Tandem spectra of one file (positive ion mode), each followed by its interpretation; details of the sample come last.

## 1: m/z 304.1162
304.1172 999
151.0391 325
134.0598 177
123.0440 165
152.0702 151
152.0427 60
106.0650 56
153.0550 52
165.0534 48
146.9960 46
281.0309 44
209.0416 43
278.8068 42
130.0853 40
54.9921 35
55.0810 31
Fragments with one fitting formula: 153.0550 C8H9O3+, 123.0440 C7H7O2+, 106.0650 C7H8N+. It comes off at 1.5 min.

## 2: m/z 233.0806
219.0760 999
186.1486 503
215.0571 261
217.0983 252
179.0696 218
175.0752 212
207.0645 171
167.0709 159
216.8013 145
Composition C13H13O4+; not identified further. This scan alone may not settle the call. Some main peaks are unassigned, so the spectrum may be mixed. It comes off at 0.7 min.

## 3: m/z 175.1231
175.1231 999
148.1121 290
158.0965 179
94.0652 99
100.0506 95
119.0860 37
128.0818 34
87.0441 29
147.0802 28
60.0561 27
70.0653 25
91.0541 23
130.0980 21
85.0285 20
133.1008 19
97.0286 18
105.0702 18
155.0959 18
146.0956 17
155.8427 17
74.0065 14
Ion C11H15N2+, likely [M+H]+ of C11H14N2; structure open. Estimated probability 0.80. It comes off at 0.7 min.
Fragment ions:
- 70.0653 C4H8N+
- 91.0541 C7H7+
- 94.0652 C6H8N+
- 105.0702 C8H9+
- 119.0860 C9H11+
- 146.0956 C10H12N+
- 148.1121 C10H14N+
- 158.0965 C11H12N+
- 175.1231 C11H15N2+ (precursor)

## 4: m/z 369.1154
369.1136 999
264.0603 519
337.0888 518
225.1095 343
Ion formula probably C15H22NaO9+. Estimated probability 0.89. It comes off at 1.5 min.
Fragment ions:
- 225.1095 C10H18NaO4+
- 264.0603 C11H13NaO6+•
- 337.0888 C14H18NaO8+
- 369.1136 C15H22NaO9+ (precursor)

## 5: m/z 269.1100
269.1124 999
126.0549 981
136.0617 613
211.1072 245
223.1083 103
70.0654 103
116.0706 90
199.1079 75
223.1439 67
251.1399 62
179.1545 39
Tentatively gamma-glutamylvaline, CC(C)C(NC(=O)CCC(N)C(=O)O)C(=O)O (C10H18N2O5, [M+Na]+). Another ion of the same compound would help confirm this. Estimated probability 0.52. It comes off at 0.5 min.
Fragment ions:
- 70.0654 C4H8N+
- 116.0706 C5H10NO2+
- 126.0549 C6H8NO2+
- 199.1079 C9H15N2O3+
- 211.1072 C10H15N2O3+
- 269.1124 C10H18N2NaO5+ (precursor)

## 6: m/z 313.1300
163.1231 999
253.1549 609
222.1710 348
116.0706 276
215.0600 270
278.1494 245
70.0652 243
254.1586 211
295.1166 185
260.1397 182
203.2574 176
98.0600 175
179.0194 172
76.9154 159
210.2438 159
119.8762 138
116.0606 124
Fragments with one fitting formula: 163.1231 C10H15N2+, 116.0706 C5H10NO2+, 98.0600 C5H8NO+, 70.0652 C4H8N+. It comes off at 0.6 min.

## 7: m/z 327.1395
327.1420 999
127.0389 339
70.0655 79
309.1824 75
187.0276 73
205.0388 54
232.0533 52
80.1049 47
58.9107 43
Fragments with one fitting formula: 127.0389 C6H7O3+, 70.0655 C4H8N+. It comes off at 0.7 min.

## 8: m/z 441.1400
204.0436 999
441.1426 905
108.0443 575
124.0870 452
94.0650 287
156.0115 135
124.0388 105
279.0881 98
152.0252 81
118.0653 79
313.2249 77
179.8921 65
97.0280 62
Candidate ion formulas, none certain: C21H21N4O7+ (score 0.48, explains 83%). Fragments with one fitting formula: 124.0870 C6H10N3+, 118.0653 C8H8N+, 108.0443 C6H6NO+, 94.0650 C6H8N+. It comes off at 0.9 min.

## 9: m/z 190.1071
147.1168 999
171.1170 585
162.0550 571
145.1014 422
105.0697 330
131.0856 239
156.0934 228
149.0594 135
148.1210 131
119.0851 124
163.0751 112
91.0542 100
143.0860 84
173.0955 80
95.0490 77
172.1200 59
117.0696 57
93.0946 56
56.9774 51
Not annotated. It comes off at 1.2 min.

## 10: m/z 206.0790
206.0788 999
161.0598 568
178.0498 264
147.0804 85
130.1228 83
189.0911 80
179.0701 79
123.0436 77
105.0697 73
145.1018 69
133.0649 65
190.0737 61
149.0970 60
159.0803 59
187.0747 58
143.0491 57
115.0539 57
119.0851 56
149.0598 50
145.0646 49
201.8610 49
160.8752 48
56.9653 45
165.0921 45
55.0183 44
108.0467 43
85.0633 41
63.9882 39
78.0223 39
Composition C9H13NNaO3+; not identified further. Another ion of the same compound would help confirm this. It comes off at 0.7 min.

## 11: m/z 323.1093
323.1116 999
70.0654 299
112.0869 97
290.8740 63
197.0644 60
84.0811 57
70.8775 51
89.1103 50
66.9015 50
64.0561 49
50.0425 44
Fragments with one fitting formula: 112.0869 C5H10N3+, 84.0811 C5H10N+, 70.0654 C4H8N+. It comes off at 0.6 min.

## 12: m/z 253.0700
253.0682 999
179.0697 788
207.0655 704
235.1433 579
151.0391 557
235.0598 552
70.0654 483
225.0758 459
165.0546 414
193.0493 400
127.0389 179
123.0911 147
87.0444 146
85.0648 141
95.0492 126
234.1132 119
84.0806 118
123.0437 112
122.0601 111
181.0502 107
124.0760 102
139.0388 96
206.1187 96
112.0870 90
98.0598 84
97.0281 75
Losses from the precursor: H2O to 235.0598, CO to 225.0758, CH2O2 to 207.0655, C2H2O3 to 179.0697. Fragments with one fitting formula: 139.0388 C7H7O3+, 127.0389 C6H7O3+, 123.0437 C7H7O2+, 122.0601 C7H8NO+, 112.0870 C5H10N3+, 98.0598 C5H8NO+, 97.0281 C5H5O2+, 95.0492 C6H7O+, 87.0444 C4H7O2+, 85.0648 C5H9O+, 70.0654 C4H8N+. It comes off at 0.6 min.

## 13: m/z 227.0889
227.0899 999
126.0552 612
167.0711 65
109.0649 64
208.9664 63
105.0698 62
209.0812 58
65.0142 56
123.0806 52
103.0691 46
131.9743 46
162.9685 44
Unassigned. It comes off at 1.5 min.

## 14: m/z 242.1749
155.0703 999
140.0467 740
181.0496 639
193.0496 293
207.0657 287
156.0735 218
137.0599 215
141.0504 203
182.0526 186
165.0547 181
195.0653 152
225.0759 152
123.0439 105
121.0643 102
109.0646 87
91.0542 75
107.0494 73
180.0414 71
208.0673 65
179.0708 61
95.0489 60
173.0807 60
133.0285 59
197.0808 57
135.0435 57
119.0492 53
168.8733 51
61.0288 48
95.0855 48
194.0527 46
Ion formula probably C13H24NO3+. Some main peaks are unassigned, so the spectrum may be mixed. It comes off at 1.2 min.

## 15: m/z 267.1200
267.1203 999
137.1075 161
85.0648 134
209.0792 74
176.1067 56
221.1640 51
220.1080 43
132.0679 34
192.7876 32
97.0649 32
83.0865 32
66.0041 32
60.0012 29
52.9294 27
Fragments with one fitting formula: 137.1075 C8H13N2+, 97.0649 C6H9O+, 85.0648 C5H9O+. It comes off at 0.7 min.

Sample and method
Organism or sample type: Homo sapiens
Instrument: Q Exactive
Extract: ethanol-water (9:1)
Treatment: sleep restriction/sleep loss
Method: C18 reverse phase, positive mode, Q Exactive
Time: visit 2
Material: stool
Dataset: ONR Primary - Stool
